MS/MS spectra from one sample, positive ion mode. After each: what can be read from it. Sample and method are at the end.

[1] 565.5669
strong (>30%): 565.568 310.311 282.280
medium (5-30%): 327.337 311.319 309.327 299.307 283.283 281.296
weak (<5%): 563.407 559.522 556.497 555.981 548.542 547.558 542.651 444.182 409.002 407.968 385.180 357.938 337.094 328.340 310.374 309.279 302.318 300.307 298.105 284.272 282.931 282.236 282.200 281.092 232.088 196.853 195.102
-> Likely N-[2-(hexadecanoylamino)ethyl]octadecanamide, CCCCCCCCCCCCCCCCCC(=O)NCCNC(=O)CCCCCCCCCCCCCCC or a close isomer (C36H72N2O2, [M+H]+). Likely class: Fatty Acyls. RT 789 s.
Chance of each structure for C36H72N2O2 [M+H]+: N-[2-(hexadecanoylamino)ethyl]octadecanamide, CCCCCCCCCCCCCCCCCC(=O)NCCNC(=O)CCCCCCCCCCCCCCC 0.73; none of these 0.27
Annotated peaks: 565.568 C36H73N2O2+ (precursor); 327.337 C20H43N2O+; 310.311 C20H40NO+; 309.327 C20H41N2+; 299.307 C18H39N2O+; 282.280 C18H36NO+; 281.296 C18H37N2+

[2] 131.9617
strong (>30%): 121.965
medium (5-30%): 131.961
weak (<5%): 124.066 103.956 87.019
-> Reads as inorganic or metal-containing ion. This scan alone may not settle the call. RT 796 s.

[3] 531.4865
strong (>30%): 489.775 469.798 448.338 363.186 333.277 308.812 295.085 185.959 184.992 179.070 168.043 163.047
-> Composition C32H64N2NaO2+; not identified further. This ion alone may not settle the call. RT 801 s.

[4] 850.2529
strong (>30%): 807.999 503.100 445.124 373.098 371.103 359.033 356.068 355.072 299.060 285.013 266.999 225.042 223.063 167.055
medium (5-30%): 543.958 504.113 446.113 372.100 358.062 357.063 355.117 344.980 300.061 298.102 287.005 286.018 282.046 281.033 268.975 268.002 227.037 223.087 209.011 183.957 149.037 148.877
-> Reads as siloxane background ion. This scan alone may not settle the call. RT 805 s.

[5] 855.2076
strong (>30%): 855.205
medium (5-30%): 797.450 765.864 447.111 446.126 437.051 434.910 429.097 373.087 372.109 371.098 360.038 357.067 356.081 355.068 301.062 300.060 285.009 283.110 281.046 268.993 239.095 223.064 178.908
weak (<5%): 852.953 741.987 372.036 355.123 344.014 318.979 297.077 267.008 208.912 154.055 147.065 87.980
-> Tentative composition C42H40NaO18+. This scan alone may not settle the call. RT 806 s.
Annotated peaks: 855.205 C42H40NaO18+ (precursor); 371.098 C16H19O10+; 355.068 C8H19O15+; 318.979 C6H7O15+; 285.009 C7H9O12+; 147.065 C6H11O4+

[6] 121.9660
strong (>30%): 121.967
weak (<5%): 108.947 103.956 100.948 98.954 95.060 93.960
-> Reads as inorganic or metal-containing ion. This scan alone may not settle the call. RT 809 s.

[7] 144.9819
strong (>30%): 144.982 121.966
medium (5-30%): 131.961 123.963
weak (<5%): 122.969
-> Reads as inorganic or metal-containing ion. RT 831 s.

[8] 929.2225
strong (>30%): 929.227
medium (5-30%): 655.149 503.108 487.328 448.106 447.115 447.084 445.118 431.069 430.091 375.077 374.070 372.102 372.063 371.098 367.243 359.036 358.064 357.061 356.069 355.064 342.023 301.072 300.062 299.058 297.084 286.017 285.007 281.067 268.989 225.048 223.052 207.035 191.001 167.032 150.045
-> Reads as siloxane background ion. This scan alone may not settle the call. RT 846 s.

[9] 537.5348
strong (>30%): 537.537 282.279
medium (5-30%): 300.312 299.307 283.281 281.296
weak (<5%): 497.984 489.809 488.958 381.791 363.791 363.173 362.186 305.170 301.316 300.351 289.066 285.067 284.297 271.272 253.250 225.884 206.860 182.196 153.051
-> Tentatively N-[2-(hexadecanoylamino)ethyl]hexadecanamide, CCCCCCCCCCCCCCCC(=O)NCCNC(=O)CCCCCCCCCCCCCCC or a related isomer (C34H68N2O2, [M+H]+). RT 855 s.
Chance of each structure for C34H68N2O2 [M+H]+: N-[2-(hexadecanoylamino)ethyl]hexadecanamide, CCCCCCCCCCCCCCCC(=O)NCCNC(=O)CCCCCCCCCCCCCCC 0.67; none of these 0.33
Annotated peaks: 537.537 C34H69N2O2+ (precursor); 299.307 C18H39N2O+; 282.279 C18H36NO+; 281.296 C18H37N2+

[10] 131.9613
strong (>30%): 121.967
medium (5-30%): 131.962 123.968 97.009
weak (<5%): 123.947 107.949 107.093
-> Reads as inorganic or metal-containing ion. This scan alone may not settle the call. RT 858 s.

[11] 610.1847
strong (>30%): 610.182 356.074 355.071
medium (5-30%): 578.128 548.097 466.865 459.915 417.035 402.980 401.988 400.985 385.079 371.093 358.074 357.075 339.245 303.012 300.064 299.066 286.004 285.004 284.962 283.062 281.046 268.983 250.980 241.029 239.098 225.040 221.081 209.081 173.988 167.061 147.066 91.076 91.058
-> Reads as siloxane background ion. This scan alone may not settle the call. RT 861 s.

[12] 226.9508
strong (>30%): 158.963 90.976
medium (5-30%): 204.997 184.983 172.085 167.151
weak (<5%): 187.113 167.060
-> Reads as inorganic or metal-containing ion. RT 874 s.

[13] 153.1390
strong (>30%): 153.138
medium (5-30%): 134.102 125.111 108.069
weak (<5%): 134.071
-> Tentative composition C9H17N2+. RT 875 s.

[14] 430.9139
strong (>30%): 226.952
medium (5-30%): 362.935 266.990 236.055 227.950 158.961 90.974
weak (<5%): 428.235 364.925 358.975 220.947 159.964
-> Reads as inorganic or metal-containing ion. RT 875 s.

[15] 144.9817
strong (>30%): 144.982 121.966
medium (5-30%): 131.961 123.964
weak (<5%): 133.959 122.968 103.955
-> Reads as inorganic or metal-containing ion. RT 877 s.

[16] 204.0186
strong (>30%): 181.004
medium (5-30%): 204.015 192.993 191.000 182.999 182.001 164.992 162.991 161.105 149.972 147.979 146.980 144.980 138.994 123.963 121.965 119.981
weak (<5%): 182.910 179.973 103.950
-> Probably not a sample metabolite as such: iron adduct ion, FeC5H12N2O3+. This scan alone may not settle the call. RT 877 s.

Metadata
Sample origin: Citrus medica
Mass spectrometer: maXis 4G
Strain: Citron
Material: leaf
Extract: ethanol
Project: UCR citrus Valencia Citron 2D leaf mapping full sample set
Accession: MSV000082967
